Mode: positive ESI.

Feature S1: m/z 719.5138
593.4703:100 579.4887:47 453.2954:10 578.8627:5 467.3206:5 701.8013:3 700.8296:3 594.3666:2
Best ion formula, uncertain: C46H72O4P+. This scan alone may not settle the call. Observed at 65.6 min.

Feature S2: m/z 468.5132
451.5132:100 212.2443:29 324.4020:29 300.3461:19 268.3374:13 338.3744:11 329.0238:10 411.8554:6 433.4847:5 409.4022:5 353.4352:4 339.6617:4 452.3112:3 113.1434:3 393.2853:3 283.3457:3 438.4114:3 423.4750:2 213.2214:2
Best ion formula, uncertain: C31H66NO+. Some main peaks are unassigned, so the spectrum may be mixed. Observed at 63.8 min.

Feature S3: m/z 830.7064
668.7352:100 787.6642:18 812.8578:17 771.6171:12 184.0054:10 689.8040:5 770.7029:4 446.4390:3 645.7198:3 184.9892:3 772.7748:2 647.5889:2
Best ion formula, uncertain: C47H97N3O6P+. Another ion of the same compound would help confirm this. Observed at 63.1 min.

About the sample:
Source: Homo sapiens
Instrument: LTQ Orbitrap Velos
Time: 12 h
Treatment: icMERS-CoV infection
Material: primary lung fibroblasts
Method: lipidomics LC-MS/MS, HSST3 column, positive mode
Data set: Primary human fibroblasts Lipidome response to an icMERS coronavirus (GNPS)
